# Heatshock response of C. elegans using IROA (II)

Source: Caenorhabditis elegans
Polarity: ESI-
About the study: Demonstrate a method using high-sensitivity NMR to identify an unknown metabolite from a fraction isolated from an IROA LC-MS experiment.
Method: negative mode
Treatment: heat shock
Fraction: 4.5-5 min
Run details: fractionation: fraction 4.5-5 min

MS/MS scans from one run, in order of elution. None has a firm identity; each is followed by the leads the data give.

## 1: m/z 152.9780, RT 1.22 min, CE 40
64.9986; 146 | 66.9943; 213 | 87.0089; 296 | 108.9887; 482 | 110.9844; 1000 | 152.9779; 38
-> Precursor loses CO2 to 108.9887. Formula: undetermined. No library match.

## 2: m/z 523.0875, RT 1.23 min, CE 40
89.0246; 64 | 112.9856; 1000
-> Reads as inorganic or metal-containing ion. Confidence 0.80.

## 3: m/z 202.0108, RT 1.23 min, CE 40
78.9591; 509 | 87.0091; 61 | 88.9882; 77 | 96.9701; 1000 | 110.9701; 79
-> Reads as inorganic or metal-containing ion. Confidence 0.80.

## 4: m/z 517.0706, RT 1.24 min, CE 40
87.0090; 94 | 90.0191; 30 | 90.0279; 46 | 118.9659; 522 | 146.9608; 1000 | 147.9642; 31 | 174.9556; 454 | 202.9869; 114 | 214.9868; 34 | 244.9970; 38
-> Reads as inorganic or metal-containing ion. Confidence 0.80.

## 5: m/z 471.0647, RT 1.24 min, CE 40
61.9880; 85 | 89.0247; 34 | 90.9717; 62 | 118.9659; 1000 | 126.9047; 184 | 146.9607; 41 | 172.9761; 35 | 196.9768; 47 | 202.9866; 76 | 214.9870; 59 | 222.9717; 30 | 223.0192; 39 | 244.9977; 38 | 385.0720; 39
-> Reads as inorganic or metal-containing ion. Confidence 0.80.

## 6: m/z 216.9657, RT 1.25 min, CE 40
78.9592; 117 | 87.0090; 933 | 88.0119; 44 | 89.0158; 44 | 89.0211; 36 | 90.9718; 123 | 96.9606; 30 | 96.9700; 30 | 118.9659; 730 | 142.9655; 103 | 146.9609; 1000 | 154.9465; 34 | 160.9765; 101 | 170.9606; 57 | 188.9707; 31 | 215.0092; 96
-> Reads as inorganic or metal-containing ion. Confidence 0.80.

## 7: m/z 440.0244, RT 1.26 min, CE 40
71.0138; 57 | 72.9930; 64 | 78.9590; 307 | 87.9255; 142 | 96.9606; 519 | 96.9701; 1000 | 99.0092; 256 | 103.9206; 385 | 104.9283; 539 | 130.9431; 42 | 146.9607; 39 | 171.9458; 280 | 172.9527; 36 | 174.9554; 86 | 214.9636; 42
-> Reads as inorganic or metal-containing ion. Confidence 0.80.

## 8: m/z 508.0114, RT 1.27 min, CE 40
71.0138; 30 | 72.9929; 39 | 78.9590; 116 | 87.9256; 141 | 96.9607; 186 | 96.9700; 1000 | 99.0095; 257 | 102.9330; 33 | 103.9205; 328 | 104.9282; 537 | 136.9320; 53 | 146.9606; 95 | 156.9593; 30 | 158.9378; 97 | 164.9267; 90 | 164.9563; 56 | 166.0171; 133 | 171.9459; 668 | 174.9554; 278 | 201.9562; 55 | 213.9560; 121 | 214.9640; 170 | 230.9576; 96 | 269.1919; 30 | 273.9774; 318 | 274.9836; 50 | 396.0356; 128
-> Reads as inorganic or metal-containing ion. Confidence 0.80.

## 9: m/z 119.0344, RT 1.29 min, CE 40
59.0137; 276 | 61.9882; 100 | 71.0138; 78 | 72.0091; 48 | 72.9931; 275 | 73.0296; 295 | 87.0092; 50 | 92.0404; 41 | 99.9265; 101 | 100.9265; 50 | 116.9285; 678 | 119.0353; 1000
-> Composition C4H7O4-; not identified further. May be an in-source fragment. Confidence 0.97.
Assigned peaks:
59.0137: C2H3O2-
71.0138: C3H3O2-
72.9931: C2HO3-
73.0296: C3H5O2-
87.0092: C3H3O3-
119.0353: C4H7O4- (precursor)

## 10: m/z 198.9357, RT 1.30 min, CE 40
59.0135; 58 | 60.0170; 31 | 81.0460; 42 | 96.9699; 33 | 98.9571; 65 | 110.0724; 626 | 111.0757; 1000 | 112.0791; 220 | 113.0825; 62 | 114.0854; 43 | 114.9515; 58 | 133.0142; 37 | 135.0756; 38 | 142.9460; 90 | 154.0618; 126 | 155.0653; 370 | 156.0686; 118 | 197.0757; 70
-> Reads as inorganic or metal-containing ion. This scan alone may not settle the call. Confidence 0.78.

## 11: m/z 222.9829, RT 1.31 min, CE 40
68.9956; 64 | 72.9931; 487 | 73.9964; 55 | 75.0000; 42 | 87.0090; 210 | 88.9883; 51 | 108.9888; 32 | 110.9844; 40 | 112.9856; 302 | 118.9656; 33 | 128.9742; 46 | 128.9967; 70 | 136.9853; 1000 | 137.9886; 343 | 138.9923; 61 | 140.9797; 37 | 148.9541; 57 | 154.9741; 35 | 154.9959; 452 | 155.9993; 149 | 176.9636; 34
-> Formula: undetermined. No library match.

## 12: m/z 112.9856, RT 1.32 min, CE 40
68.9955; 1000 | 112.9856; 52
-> Likely Trifluoroacetic acid, O=C(O)C(F)(F)F (C2HF3O2, [M-H]-). This scan alone may not settle the call. Confidence 0.76.
Chance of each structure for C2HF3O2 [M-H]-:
Trifluoroacetic acid, O=C(O)C(F)(F)F, p=76%
something else, p=24%
Assigned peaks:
68.9955: CF3-
112.9856: C2F3O2- (precursor)

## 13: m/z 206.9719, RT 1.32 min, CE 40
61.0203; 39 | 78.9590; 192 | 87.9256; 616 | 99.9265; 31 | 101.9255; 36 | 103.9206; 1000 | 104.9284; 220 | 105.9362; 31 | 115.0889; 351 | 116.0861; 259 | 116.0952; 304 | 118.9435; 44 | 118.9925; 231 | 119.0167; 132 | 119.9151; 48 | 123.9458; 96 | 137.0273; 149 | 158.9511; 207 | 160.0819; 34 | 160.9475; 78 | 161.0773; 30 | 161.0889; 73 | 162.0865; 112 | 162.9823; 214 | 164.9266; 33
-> Reads as inorganic or metal-containing ion. Confidence 0.80. The spectrum may be mixed.

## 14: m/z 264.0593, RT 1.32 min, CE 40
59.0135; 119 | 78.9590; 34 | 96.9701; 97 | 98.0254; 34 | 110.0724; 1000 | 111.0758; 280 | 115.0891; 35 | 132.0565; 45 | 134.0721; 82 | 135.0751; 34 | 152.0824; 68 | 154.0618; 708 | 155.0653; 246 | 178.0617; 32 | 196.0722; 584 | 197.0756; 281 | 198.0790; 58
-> Formula: undetermined. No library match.

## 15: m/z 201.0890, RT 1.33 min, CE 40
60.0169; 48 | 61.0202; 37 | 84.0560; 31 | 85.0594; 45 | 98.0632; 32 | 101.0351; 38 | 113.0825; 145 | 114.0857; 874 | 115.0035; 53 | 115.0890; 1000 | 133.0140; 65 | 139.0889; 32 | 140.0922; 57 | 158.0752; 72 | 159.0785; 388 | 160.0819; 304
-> Precursor loses C2H2O to 159.0785, C3H2O3 to 115.0890. Formula: undetermined. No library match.
